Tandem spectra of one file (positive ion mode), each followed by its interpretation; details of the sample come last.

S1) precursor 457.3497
57.0707 -- 1 C4H9+ / 59.0500 -- 4 C3H7O+ / 71.0862 -- 1 C5H11+ / 81.0703 -- 1 C6H9+ / 89.0602 -- 2 / 90.9771 -- 1 / 95.0857 -- 1 C7H11+ / 117.0915 -- 1 C6H13O2+ / 129.0524 -- 7 C4H10NaO3+ / 133.0859 -- 1 / 192.9422 -- 4 / 222.9359 -- 2 / 337.1829 -- 2 / 339.2886 -- 1 C19H40NaO3+ / 355.1921 -- 3 / 393.2096 -- 2 / 411.2245 -- 1 / 457.3494 -- 100 C24H50NaO6+ (precursor)
Interpretation: Ion formula probably C24H50NaO6+. Another ion of the same compound would help confirm this. It comes off at 31.3 min.

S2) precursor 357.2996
57.0707 -- 17 C4H9+ / 67.0549 -- 13 C5H7+ / 69.0706 -- 19 C5H9+ / 81.0705 -- 25 C6H9+ / 83.0860 -- 22 C6H11+ / 95.0860 -- 29 C7H11+ / 97.0652 -- 12 C6H9O+ / 97.1016 -- 19 C7H13+ / 107.0859 -- 18 C8H11+ / 109.1015 -- 22 C8H13+ / 121.1014 -- 51 C9H13+ / 123.1169 -- 12 C9H15+ / 135.1168 -- 46 C10H15+ / 149.1325 -- 18 C11H17+ / 247.2421 -- 39 C18H31+ / 265.2523 -- 14 / 296.2947 -- 100 / 339.2892 -- 12
Interpretation: The ion is C21H41O4+. It comes off at 31.4 min.

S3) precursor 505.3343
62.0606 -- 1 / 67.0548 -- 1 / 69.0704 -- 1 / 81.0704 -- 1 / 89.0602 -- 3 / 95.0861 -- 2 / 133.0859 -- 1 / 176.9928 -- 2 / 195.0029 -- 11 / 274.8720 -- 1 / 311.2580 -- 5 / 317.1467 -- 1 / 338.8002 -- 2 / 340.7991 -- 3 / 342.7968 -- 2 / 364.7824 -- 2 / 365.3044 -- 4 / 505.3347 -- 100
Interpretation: Ion formula probably C24H50NaO9+. Another ion of the same compound would help confirm this. It comes off at 31.4 min.

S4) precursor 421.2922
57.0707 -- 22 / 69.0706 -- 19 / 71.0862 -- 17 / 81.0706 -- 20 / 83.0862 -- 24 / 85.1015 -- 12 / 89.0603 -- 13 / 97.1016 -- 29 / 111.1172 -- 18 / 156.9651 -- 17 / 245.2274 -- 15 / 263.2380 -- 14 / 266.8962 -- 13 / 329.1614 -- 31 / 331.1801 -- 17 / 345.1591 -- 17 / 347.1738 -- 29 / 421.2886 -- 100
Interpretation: By mass alone: 111.1172 C8H15+, 97.1016 C7H13+, 89.0603 C4H9O2+, 85.1015 C6H13+, 83.0862 C6H11+, 81.0706 C6H9+, 71.0862 C5H11+, 69.0706 C5H9+. Commonly read as 89.0603 (polyethylene glycol unit), though other structures fit. It comes off at 31.4 min.

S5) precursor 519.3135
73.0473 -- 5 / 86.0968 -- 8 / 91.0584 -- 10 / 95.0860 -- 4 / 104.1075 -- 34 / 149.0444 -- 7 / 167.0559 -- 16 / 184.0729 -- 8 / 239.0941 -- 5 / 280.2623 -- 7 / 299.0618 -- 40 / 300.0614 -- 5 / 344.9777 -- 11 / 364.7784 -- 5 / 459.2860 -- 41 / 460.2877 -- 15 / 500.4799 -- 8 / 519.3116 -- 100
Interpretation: Reads as siloxane background ion. A better scan would help confirm this. It comes off at 31.4 min.

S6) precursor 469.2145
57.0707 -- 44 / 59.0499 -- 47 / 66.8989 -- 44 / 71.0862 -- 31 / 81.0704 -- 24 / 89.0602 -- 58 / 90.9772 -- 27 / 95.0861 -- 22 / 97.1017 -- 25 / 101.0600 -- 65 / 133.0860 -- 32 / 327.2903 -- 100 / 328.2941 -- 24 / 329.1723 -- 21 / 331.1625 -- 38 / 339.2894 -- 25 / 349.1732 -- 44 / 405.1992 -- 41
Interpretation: Mass differences fit CH2O2 + H2O to 405.1992. By mass alone: 133.0860 C6H13O3+, 101.0600 C5H9O2+, 97.1017 C7H13+, 95.0861 C7H11+, 89.0602 C4H9O2+, 81.0704 C6H9+, 71.0862 C5H11+. Commonly read as 133.0860 (polyethylene glycol unit), 89.0602 (polyethylene glycol unit), though other structures fit. It comes off at 31.4 min.

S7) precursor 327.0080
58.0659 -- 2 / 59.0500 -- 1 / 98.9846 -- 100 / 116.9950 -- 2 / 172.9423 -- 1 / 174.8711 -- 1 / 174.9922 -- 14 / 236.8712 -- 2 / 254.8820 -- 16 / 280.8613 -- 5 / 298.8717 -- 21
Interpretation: Ion formula probably C9H19Cl3O4P+. It comes off at 31.5 min.

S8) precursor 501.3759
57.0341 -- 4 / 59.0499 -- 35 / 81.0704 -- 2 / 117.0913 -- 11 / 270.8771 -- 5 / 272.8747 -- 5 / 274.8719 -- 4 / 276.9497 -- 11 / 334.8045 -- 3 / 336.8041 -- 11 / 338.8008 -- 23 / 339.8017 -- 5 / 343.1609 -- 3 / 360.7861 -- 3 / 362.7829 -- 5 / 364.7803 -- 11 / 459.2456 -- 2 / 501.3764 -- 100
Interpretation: By mass alone: 117.0913 C6H13O2+, 57.0341 C3H5O+. It comes off at 31.5 min.

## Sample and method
Organism or sample type: Bathymodiolus puteoserpentis
Acquired on: Q Exactive
Preparation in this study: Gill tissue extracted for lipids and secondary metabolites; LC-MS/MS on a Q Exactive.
Material: gill tissue
Dataset: Bathymodiolus comp
Keywords: metabolomics
Accession: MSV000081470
